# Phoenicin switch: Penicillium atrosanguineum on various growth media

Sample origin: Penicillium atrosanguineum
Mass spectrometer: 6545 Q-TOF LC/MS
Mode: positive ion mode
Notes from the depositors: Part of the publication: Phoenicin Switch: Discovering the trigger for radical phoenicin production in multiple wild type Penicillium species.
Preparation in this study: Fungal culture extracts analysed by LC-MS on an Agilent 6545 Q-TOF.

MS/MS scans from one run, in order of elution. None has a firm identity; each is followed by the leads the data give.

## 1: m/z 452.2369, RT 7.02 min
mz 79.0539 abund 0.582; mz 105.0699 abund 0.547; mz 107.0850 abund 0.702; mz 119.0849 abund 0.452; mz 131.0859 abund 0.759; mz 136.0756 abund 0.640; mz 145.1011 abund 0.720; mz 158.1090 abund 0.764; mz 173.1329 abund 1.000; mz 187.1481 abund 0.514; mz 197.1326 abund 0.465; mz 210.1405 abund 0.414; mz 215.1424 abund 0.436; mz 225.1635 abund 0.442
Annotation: Fragments with one fitting formula: 173.1329 C13H17+, 145.1011 C11H13+, 131.0859 C10H11+, 119.0849 C9H11+, 107.0850 C8H11+, 105.0699 C8H9+, 79.0539 C6H7+. Candidate ion formulas, none certain: C22H34N3O7+ (97% of fragment height). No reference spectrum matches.

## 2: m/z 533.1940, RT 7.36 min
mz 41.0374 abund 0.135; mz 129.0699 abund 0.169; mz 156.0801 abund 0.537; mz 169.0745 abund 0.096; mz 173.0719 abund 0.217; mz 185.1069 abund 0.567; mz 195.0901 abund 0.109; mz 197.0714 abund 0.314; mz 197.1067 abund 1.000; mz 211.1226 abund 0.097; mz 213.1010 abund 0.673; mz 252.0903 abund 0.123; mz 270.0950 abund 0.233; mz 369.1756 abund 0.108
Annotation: Fragments with one fitting formula: 156.0801 C11H10N+, 129.0699 C10H9+, 41.0374 C3H5+. No formula scored well. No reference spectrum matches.

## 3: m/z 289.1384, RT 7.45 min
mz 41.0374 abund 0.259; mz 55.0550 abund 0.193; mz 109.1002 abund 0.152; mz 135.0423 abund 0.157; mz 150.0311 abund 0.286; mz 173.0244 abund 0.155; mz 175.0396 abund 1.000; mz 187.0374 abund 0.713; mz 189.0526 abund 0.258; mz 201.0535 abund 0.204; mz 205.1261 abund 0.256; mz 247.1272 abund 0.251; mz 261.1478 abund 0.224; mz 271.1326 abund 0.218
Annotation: Losses from the precursor: C2H2O to 247.1272. Fragments with one fitting formula: 55.0550 C4H7+, 41.0374 C3H5+. No formula scored well. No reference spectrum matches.

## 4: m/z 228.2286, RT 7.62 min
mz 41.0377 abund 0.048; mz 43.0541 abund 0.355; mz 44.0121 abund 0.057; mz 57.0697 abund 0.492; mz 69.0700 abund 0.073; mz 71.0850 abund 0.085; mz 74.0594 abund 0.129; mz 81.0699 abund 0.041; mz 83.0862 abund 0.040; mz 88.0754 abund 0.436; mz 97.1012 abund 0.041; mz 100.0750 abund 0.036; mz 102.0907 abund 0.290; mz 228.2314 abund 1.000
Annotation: [M+H]+ of C14H29NO; a weak lead is Tetradecanamide, CCCCCCCCCCCCCC(N)=O or something close to it.
Chance of each structure for C14H29NO [M+H]+: 41% Tetradecanamide, CCCCCCCCCCCCCC(N)=O | 5% NN-Dimethyllauramide, CCCCCCCCCCCC(=O)N(C)C | 54% not listed
Fragment ions: 41.0377: C3H5+ | 43.0541: C3H7+ | 44.0121: CH2NO+ | 57.0697: C4H9+ | 69.0700: C5H9+ | 71.0850: C5H11+ | 74.0594: C3H8NO+ | 81.0699: C6H9+ | 83.0862: C6H11+ | 88.0754: C4H10NO+ | 97.1012: C7H13+ | 100.0750: C5H10NO+ | 102.0907: C5H12NO+ | 228.2314: precursor

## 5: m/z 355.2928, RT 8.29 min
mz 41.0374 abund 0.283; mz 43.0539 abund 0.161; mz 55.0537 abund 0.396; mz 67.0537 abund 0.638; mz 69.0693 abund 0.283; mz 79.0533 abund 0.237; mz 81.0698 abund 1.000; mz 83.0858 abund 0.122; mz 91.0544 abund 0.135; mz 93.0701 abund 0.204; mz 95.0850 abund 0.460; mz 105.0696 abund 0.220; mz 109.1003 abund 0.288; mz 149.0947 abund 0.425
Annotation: Fragments with one fitting formula: 109.1003 C8H13+, 105.0696 C8H9+, 95.0850 C7H11+, 93.0701 C7H9+, 91.0544 C7H7+, 83.0858 C6H11+, 81.0698 C6H9+, 69.0693 C5H9+, 67.0537 C5H7+, 55.0537 C4H7+, 43.0539 C3H7+, 41.0374 C3H5+. Candidate ion formulas, none certain: C20H39N2O3+ (90% of fragment height). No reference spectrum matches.

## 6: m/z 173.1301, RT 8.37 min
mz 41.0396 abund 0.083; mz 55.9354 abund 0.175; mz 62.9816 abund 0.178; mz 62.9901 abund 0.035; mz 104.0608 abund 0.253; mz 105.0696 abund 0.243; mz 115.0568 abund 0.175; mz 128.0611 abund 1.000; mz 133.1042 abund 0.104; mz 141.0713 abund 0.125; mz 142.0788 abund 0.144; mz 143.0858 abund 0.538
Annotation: Fragments with one fitting formula: 41.0396 C3H5+. No formula scored well. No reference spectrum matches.

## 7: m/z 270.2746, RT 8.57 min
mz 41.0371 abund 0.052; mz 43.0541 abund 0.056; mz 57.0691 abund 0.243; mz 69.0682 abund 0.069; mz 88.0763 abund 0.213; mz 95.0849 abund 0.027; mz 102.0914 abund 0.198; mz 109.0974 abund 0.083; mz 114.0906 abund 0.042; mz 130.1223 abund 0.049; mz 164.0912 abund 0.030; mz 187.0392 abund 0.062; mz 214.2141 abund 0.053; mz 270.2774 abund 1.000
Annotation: Fragments with one fitting formula: 57.0691 C4H9+, 43.0541 C3H7+. No formula scored well. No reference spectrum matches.

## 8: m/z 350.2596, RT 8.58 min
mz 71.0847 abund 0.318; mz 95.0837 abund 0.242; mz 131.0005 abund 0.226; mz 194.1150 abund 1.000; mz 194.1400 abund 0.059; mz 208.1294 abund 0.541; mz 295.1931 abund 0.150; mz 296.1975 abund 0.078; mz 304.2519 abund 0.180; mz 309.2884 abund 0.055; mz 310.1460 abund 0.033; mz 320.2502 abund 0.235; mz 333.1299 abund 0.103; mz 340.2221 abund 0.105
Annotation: Losses from the precursor: CH2O to 320.2502. Fragments with one fitting formula: 71.0847 C5H11+. No formula scored well. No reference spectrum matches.

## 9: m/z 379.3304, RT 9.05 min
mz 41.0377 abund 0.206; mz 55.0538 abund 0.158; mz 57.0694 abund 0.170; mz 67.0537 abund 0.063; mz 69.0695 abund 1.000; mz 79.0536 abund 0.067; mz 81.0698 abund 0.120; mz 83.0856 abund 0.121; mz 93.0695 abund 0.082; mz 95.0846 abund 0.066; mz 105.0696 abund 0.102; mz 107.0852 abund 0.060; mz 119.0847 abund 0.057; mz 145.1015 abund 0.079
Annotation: Fragments with one fitting formula: 145.1015 C11H13+, 119.0847 C9H11+, 107.0852 C8H11+, 105.0696 C8H9+, 95.0846 C7H11+, 93.0695 C7H9+, 83.0856 C6H11+, 81.0698 C6H9+, 79.0536 C6H7+, 69.0695 C5H9+, 67.0537 C5H7+, 57.0694 C4H9+, 55.0538 C4H7+, 41.0377 C3H5+. No formula scored well. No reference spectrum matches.

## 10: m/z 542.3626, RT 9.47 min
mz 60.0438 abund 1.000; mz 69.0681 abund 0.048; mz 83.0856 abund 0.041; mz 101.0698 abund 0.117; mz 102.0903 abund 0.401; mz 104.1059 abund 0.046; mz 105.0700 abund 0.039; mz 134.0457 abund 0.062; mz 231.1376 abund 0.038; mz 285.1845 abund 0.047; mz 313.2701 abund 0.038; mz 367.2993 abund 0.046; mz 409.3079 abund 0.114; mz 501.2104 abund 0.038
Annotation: Fragments with one fitting formula: 101.0698 C4H9N2O+, 60.0438 C2H6NO+. No formula scored well. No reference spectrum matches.

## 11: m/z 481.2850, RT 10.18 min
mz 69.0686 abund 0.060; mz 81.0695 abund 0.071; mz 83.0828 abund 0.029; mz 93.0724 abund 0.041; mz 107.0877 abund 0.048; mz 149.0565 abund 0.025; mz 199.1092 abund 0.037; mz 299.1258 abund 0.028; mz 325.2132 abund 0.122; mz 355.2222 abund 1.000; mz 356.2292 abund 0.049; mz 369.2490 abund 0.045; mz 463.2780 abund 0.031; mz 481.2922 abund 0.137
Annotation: Fragments with one fitting formula: 81.0695 C6H9+. Candidate ion formulas, none certain: C20H41N4O9+ (72% of fragment height). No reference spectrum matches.

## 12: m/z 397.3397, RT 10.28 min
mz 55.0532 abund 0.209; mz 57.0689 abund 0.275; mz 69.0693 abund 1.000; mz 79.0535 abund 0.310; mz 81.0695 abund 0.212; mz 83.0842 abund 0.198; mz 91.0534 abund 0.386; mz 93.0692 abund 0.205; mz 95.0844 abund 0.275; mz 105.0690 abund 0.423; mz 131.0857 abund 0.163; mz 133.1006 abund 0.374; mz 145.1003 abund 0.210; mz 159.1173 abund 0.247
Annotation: Fragments with one fitting formula: 159.1173 C12H15+, 145.1003 C11H13+, 133.1006 C10H13+, 131.0857 C10H11+, 93.0692 C7H9+, 91.0534 C7H7+, 81.0695 C6H9+, 79.0535 C6H7+, 69.0693 C5H9+, 57.0689 C4H9+, 55.0532 C4H7+. Candidate ion formulas, none certain: C23H45N2O3+ (95% of fragment height). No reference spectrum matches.

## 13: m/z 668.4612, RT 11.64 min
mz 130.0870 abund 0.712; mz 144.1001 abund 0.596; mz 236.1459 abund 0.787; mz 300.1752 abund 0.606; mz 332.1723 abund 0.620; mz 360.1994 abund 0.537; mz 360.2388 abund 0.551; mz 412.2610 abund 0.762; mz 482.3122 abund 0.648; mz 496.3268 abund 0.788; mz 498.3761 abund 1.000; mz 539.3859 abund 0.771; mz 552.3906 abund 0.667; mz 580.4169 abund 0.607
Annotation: Fragments with one fitting formula: 130.0870 C6H12NO2+. No formula scored well. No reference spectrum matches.

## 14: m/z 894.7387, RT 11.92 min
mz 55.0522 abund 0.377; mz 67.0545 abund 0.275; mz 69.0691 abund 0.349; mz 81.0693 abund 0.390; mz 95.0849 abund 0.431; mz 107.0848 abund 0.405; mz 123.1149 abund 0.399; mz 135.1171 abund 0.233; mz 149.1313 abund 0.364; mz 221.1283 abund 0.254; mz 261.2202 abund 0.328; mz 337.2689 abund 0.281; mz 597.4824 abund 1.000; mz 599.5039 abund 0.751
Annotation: Fragments with one fitting formula: 135.1171 C10H15+, 107.0848 C8H11+, 95.0849 C7H11+, 81.0693 C6H9+, 69.0691 C5H9+, 67.0545 C5H7+. No formula scored well. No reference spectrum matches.
